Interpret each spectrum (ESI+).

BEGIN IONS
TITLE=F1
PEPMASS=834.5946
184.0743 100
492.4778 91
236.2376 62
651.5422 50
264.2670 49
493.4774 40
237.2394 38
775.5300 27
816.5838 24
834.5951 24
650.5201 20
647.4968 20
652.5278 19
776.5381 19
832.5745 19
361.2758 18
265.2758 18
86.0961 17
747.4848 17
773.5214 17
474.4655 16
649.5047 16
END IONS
Neutral losses: H2O to 816.5838. Low-mass fragments fit 86.0961 C5H12N+. Eluted at 9.5 min.

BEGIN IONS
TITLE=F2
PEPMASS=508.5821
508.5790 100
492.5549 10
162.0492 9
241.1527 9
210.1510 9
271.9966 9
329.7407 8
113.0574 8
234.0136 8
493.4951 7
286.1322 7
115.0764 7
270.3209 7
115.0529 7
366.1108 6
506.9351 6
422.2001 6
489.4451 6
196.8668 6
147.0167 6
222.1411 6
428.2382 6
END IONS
Tentative composition C35H74N+. Eluted at 9.8 min.

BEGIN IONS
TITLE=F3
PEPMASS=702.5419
184.0730 100
339.2887 29 C21H39O3+
337.2798 13
340.2957 13
185.0778 10
80.9501 8
244.1566 8
168.8247 8
287.0074 8
455.3188 8
380.8162 8
323.9979 8
126.0059 8
280.3081 8
360.0160 8
117.0876 7
447.3077 7
216.9252 7
101.8735 7
149.1286 7
208.2105 7
223.0578 7
END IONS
Tentative composition C39H77NO7P+. Eluted at 10.1 min.

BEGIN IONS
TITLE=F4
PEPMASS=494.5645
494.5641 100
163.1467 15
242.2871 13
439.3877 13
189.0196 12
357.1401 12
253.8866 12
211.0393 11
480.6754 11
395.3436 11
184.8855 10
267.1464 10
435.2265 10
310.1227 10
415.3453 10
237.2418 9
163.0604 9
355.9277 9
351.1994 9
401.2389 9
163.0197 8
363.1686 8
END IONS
Tentative composition C34H72N+. Some main peaks are unassigned, so the spectrum may be mixed. Eluted at 9.7 min.

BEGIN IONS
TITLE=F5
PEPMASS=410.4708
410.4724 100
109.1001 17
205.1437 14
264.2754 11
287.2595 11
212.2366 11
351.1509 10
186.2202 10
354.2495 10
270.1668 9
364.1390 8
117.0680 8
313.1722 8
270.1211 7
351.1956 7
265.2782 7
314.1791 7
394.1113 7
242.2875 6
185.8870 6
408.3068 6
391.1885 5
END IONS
Tentative composition C28H60N+. Eluted at 9.8 min.

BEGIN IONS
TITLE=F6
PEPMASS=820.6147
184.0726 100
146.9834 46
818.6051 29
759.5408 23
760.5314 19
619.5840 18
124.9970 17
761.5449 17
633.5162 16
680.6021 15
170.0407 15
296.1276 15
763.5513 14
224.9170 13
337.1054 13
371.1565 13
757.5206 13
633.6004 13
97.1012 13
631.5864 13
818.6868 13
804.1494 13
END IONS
Tentative composition C48H87NO7P+. A better scan would help confirm this. Eluted at 8.8 min.

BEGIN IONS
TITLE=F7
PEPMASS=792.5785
184.0729 100
605.5488 40 C39H73O4+ (C3H10NO6P lost)
341.2999 20
185.0755 17
606.5553 15 C35H77NO4P+ (C7H6O6 lost)
725.5479 14
352.2836 12 C21H38NO3+
195.0021 12
603.5369 12 C39H71O4+ (C3H12NO6P lost)
85.1010 11 C6H13+
438.2170 11
248.1260 10
194.9549 9
107.0846 9 C8H11+
184.1187 9
732.5720 9
157.0224 8
247.0313 8
757.1863 8
109.0996 8
147.9845 8
314.8698 8
END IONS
Tentative composition C42H83NO10P+. A better scan would help confirm this. Eluted at 8.0 min.

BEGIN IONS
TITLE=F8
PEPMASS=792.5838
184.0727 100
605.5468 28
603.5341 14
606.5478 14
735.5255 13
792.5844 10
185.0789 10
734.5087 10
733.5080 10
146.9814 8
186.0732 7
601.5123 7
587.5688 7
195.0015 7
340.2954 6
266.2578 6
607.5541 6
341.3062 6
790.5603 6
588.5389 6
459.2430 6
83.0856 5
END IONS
Neutral losses: C3H9N to 733.5080. Low-mass fragments fit 83.0856 C6H11+. Eluted at 8.5 min.

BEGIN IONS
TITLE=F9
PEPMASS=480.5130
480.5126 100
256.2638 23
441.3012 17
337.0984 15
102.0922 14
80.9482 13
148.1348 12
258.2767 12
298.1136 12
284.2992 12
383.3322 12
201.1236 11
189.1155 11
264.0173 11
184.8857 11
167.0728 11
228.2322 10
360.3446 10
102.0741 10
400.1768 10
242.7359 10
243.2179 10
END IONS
Tentative composition C32H66NO+. Eluted at 10.2 min.

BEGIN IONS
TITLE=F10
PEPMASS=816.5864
184.0732 100
185.0761 19
146.9778 16
814.6219 11
207.9968 8
757.5088 8
124.9993 7 C2H6O4P+
756.5215 7
746.5107 7 C43H73NO7P+ (C5H10 lost)
813.6196 7
758.5070 6 C44H73NO7P+ (C4H10 lost)
183.9680 6
86.0963 6 C5H12N+
112.9243 6
759.5335 6 C45H76O7P+ (C3H7N lost)
256.7744 6
469.2866 6 C29H42O3P+
117.0919 6 C6H13O2+
338.1616 5
104.1067 5 C5H14NO+
120.9674 5 C2H2O4P+
625.5040 5
END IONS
Tentatively the lipid PC O-40:8 (C48H82NO7P, [M+H]+). Eluted at 9.9 min.

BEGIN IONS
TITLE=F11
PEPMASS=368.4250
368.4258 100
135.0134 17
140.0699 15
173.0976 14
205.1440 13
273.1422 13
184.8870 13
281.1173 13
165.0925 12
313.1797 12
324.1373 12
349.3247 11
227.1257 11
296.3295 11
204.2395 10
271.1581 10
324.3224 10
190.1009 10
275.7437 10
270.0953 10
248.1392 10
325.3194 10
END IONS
Tentative composition C25H54N+. Some main peaks are unassigned, so the spectrum may be mixed. Eluted at 10.0 min.

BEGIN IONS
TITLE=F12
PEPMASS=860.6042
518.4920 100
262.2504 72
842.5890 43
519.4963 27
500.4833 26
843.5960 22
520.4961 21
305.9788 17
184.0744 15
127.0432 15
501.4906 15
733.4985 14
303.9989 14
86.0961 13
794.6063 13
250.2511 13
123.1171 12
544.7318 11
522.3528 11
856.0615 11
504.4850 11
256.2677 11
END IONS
Ion C46H86NO13+, likely [M+H]+ of C46H85NO13; structure open. Eluted at 9.7 min.

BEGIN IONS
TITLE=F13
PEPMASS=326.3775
326.3763 100 C22H48N+ precursor
186.2214 74 C12H28N+ (C10H20 lost)
184.2055 13 C12H26N+ (C10H22 lost)
187.2248 11
141.0359 11
242.0762 11
85.1011 10 C6H13+
273.1055 10
324.1152 9
170.0482 8
171.0165 8
173.1287 7
107.0847 6
187.8543 5
END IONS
Ion C22H48N+, likely [M]+ of C22H48N; structure open. Likely class: Organonitrogen compounds. Eluted at 7.6 min.
Candidates for C22H48N [M]+, with the chance of each: Didecyl-dimethylammonium, CCCCCCCCCC[N+](C)(C)CCCCCCCCCC 30%; not listed 70%

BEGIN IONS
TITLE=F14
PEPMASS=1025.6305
341.3047 100 C21H41O3+
477.2918 45
342.3075 41
478.3018 28
247.0629 18 C10H17O3P2+
557.2885 17
342.3412 15
514.3186 15
895.3492 14
292.0944 14 C15H16O6+•
495.3074 13
513.3171 13
135.0064 13
268.8908 12
321.2352 12
467.3284 12
175.1303 12
366.1403 11
479.2949 11
939.5111 11
231.0851 11 C10H15O6+
557.3636 11
END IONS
Tentatively the lipid LPG 18:0 (C24H49O9P, [2M+H]+). Another ion of the same compound would help confirm this. Eluted at 7.8 min.

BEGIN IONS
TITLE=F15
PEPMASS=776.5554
184.0732 100
185.0793 15
731.4954 15
597.4852 14
721.4711 12
146.9796 11
772.6124 10
776.5468 10
339.2877 9 C21H39O3+
387.2834 9
575.5042 8 C37H67O4+
361.2742 8 C23H37O3+
145.9963 8
123.1218 7
774.5340 7
732.4938 7 C42H71NO7P+ (C3H8 lost)
385.2866 7
221.1732 7 C11H25O4+
772.8602 7
589.5177 7 C38H69O4+ (C7H10NO3P lost)
733.5105 7
183.9218 6
END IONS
Ion C45H79NO7P+, likely [M+H-H2O]+ of C45H80NO8P; structure open. Likely class: Glycerophospholipids. Eluted at 9.8 min.

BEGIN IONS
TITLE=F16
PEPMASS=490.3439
361.1919 100 C23H25N2O2+ (C8H19N lost)
305.1296 58 C19H17N2O2+ (C12H27N lost)
417.2548 55 C27H33N2O2+ (C4H11N lost)
362.1936 34
363.2014 29
473.3163 24 C31H41N2O2+ (NH3 lost)
249.0669 19 C15H9N2O2+
418.2577 13
306.1326 12
488.3422 6
331.2045 6 C24H27O+ (C7H17N3O lost)
158.9667 6
147.1192 6
301.2915 6
347.3917 6
167.9893 5
364.1695 5
148.9960 5
328.8535 5
242.8537 5
347.2213 5
170.9753 5
END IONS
Tentative composition C31H44N3O2+. A better scan would help confirm this. Eluted at 9.7 min.

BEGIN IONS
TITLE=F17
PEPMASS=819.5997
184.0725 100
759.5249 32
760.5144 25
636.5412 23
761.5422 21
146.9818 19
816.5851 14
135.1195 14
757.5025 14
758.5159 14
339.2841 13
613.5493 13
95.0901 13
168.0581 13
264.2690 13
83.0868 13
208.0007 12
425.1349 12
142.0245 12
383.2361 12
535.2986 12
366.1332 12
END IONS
Tentatively the lipid SM 42:7;O3 (C47H83N2O7P, [M+H]+). Eluted at 8.4 min.

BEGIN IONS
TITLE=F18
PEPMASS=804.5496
184.0727 100
146.9820 20
749.5243 18
284.0009 13
625.5131 13
745.4722 10
621.4800 10
186.0909 9 C12H12NO+
141.1636 9 C10H21+
603.5378 9
185.0759 9
207.9981 8
458.2500 8
493.3980 8
135.1174 8 C10H15+
338.2673 8 C20H36NO3+
314.3557 8
802.6169 8
557.5143 7 C34H69O5+
602.6012 7
747.4879 7
49.8976 7
END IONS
Tentatively the lipid PC 38:7 (C46H78NO8P, [M+H]+). Eluted at 8.9 min.

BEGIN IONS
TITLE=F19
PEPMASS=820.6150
184.0739 100
759.5156 14
616.5680 12 C40H74NO3+
818.6343 12
758.5222 12
635.5373 12
339.2818 11
756.5500 10
633.5145 9
247.0598 9
754.5298 8
83.0832 8
757.5047 8
146.9795 7
201.1658 7
137.1165 7
161.0865 7
757.5569 7 C46H78O6P+ (C2H9NO lost)
459.2430 7
48.9835 7
296.1343 7
629.5395 7
END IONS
Tentatively the lipid PC O-40:6 (C48H86NO7P, [M+H]+). A better scan would help confirm this. Eluted at 9.5 min.

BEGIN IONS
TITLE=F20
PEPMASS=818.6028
184.0723 100
818.6061 30 C48H85NO7P+ precursor
185.0737 27
816.5814 23
760.5376 22 C45H77O7P+•
757.5145 20
146.9828 14
758.5137 14
617.6202 13 C42H81O2+
633.5234 12
698.4830 11
759.5738 11 C46H80O6P+ (C2H5NO lost)
754.5472 11
460.8104 10
125.1324 10 C9H17+
631.5628 10 C41H75O4+ (C7H10NO3P lost)
697.4799 10
123.1126 10
195.0035 9
630.5596 9
100.0138 9
509.3632 9
END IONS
Tentatively the lipid PC O-40:7 (C48H84NO7P, [M+H]+). A better scan would help confirm this. Eluted at 9.8 min.

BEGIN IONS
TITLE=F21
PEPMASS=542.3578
499.3129 100 C25H49NaO6P+ (C2H5N lost)
176.9932 62 C3H7NaO5P+
481.3022 25 C25H47NaO5P+ (C2H7NO lost)
195.0024 23 C3H9NaO6P+
542.3610 22 C27H54NNaO6P+ precursor
501.3202 20
500.3192 20
133.0869 19
499.3902 18
153.0082 18
178.1236 18 C11H16NO+
140.1498 16
296.2746 15
152.0164 15
151.0059 13
299.8954 13
482.3007 13 C24H46NNaO5P+ (C3H8O lost)
499.2525 13
198.9838 13
211.0398 13
539.6218 13
500.4098 12
END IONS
Tentative composition C27H54NNaO6P+. Eluted at 8.4 min.

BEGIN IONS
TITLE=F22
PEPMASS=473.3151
361.1906 100 C21H30O3P+ (C8H16 lost)
305.1317 79 C17H22O3P+ (C12H24 lost)
249.0668 53 C13H14O3P+
362.2054 22
306.1286 19
415.2031 15
229.1068 14
361.2540 14
121.0108 12
427.2918 12
228.2020 12
134.9993 12
137.0162 12
323.2032 12
419.2596 12
471.3374 12
140.1473 11
184.8935 11
471.2640 11
183.0708 10
254.1271 10
420.2610 10
END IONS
Ion C29H46O3P+, likely [M+H]+ of C29H45O3P; structure open. A better scan would help confirm this. Eluted at 9.7 min.
Candidates for C29H45O3P [M+H]+, with the chance of each: CC(C)(C)c1ccc(OP(C)(=O)Oc2ccc(C(C)(C)C)cc2C(C)(C)C)c(C(C)(C)C)c1 20%; bis(2,4-ditert-butylphenyl) methyl phosphite, COP(Oc1ccc(C(C)(C)C)cc1C(C)(C)C)Oc1ccc(C(C)(C)C)cc1C(C)(C)C 11%; Cc1cc(C(C)(C)C)c(OP(O)Oc2ccc(C(C)(C)C)cc2C(C)(C)C)c(C(C)(C)C)c1 9%; not listed 60%

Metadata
Sample origin: Homo sapiens
Acquired on: maXis
Method: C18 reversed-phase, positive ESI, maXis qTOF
Material: sputum
Study: Cross Sectional CF Sputum Samples
